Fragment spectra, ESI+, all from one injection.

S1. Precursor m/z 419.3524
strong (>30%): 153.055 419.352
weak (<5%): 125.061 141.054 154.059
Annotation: Likely formula C27H46O3 ([M+H]+, ion C27H47O3+). This scan alone may not settle the call. Confidence 0.76. Observed at 748 s.
Peak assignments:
141.054 = C7H9O3+
153.055 = C8H9O3+
419.352 = precursor

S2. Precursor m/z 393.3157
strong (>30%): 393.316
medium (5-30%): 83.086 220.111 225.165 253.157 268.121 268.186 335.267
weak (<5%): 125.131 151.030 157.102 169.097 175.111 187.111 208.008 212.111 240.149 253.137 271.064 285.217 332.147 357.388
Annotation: Ion formula probably C28H41O+. This scan alone may not settle the call. Observed at 748 s.

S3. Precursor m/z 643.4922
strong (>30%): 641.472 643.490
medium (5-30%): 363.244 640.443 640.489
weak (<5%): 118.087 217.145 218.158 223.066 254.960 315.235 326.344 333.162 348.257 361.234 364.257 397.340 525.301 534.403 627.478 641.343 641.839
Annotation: Ion formula probably C38H68NaO6+. This scan alone may not settle the call. Observed at 748 s.

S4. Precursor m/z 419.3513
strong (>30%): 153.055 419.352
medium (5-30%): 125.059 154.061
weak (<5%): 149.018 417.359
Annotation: Ion formula probably C27H47O3+. This scan alone may not settle the call. Confidence 0.71. Observed at 749 s.
Peak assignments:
125.059 = C7H9O2+
153.055 = C8H9O3+
419.352 = precursor

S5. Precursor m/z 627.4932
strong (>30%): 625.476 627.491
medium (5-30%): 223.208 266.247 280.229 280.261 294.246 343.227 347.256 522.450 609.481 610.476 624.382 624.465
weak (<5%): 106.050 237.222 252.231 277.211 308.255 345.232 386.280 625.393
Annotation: Losses from the precursor: H2O to 609.481. Small ions: 106.050 C3H8NO3+. Observed at 749 s.

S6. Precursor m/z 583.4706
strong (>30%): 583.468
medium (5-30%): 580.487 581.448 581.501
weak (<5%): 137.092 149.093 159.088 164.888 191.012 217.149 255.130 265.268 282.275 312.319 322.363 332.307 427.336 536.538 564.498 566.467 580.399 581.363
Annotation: Ion formula probably C36H64NaO4+. Another ion of the same compound would help confirm this. Observed at 751 s.

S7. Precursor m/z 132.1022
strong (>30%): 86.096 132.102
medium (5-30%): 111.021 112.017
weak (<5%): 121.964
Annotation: Tentatively Leucine, CC(C)CC(N)C(=O)O or a related isomer (C6H13NO2, [M+H]+). Class: Carboxylic acids and derivatives. Confidence 0.63. Observed at 761 s.
Structure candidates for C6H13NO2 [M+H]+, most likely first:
Leucine, CC(C)CC(N)C(=O)O, p=63%
Isoleucine, CCC(C)C(N)C(=O)O, p=6%
none of these, p=31%
Peak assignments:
86.096 = C5H12N+ loss of CH2O2
132.102 = precursor

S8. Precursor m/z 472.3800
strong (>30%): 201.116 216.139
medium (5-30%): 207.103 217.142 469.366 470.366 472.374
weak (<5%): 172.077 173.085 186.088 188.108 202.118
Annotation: Ion formula probably C30H50NO3+. Confidence 0.71. Observed at 764 s.
Peak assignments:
172.077 = C11H10NO+
201.116 = C13H15NO+•
207.103 = C12H15O3+
216.139 = C14H18NO+
472.374 = precursor

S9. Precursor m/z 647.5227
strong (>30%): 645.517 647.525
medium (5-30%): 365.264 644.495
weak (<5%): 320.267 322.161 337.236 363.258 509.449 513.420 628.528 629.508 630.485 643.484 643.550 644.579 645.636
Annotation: Ion formula probably C40H71O6+. This scan alone may not settle the call. Observed at 764 s.

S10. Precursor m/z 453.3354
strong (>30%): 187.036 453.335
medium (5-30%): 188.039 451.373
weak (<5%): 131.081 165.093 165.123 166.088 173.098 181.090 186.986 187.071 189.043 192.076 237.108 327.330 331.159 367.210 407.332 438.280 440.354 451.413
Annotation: Ion formula probably C30H45O3+. This scan alone may not settle the call. Observed at 770 s.

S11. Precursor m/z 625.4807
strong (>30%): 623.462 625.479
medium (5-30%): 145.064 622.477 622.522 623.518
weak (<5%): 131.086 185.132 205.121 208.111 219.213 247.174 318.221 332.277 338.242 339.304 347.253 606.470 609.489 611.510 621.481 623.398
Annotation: Ion formula probably C38H66NaO5+. Another ion of the same compound would help confirm this. Observed at 771 s.

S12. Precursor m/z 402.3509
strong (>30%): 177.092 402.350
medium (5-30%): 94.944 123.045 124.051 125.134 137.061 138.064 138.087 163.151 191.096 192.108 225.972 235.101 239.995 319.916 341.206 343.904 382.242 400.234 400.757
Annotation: Small ions: 137.061 C8H9O2+, 125.134 C9H17+, 123.045 C7H7O2+. Observed at 771 s.

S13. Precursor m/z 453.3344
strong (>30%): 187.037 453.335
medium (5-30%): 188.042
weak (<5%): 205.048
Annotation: Ion formula probably C30H45O3+. This scan alone may not settle the call. Observed at 772 s.

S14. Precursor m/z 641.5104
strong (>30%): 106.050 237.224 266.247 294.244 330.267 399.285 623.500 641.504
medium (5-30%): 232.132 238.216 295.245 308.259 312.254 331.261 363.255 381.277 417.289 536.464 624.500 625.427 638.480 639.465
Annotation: Losses from the precursor: H2O to 623.500. Small ions: 106.050 C3H8NO3+. Observed at 775 s.

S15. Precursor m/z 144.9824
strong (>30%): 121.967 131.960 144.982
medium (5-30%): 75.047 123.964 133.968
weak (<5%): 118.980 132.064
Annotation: Likely inorganic or metal-containing ion. Confidence 0.80. Observed at 778 s.

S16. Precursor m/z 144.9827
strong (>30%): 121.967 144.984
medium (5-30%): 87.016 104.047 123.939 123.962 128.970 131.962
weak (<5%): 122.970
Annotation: Likely inorganic or metal-containing ion. Confidence 0.80. Observed at 780 s.

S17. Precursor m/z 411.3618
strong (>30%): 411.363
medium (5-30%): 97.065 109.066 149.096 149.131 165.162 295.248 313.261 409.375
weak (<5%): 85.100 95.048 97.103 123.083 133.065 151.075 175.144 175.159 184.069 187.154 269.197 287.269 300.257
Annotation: Ion formula probably C29H47O+. Observed at 781 s.

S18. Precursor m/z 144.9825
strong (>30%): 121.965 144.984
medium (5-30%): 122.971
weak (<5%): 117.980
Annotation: Ion formula probably C5H2N2NaS+. Much of the strong signal is not assigned to this ion. Observed at 782 s.

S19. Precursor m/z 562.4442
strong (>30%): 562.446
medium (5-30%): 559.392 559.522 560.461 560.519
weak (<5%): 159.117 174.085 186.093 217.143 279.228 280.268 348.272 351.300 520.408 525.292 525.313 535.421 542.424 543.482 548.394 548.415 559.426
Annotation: Small ions: 159.117 C12H15+. Observed at 784 s.

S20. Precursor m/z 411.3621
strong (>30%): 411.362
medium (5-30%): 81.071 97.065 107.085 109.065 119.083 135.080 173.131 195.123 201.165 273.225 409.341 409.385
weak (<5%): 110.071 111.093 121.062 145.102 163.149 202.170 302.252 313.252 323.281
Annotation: Ion formula probably C29H47O+. Observed at 785 s.

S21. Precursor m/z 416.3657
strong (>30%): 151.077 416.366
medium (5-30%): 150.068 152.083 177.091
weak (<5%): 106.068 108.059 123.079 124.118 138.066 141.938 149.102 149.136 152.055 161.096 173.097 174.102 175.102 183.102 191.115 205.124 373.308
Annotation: Small ions: 151.077 C9H11O2+, 138.066 C6H8N3O+. Candidate ion formulas, none certain: C24H51NO2P+, score 0.10. Observed at 787 s.

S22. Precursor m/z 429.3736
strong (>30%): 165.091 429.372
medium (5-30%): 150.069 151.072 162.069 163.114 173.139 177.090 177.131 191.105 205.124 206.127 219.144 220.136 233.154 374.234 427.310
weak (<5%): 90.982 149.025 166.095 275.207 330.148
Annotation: Composition C29H49O2+; not identified further. Observed at 794 s.

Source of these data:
Species: Mus musculus
Acquired on: maXis
Preparation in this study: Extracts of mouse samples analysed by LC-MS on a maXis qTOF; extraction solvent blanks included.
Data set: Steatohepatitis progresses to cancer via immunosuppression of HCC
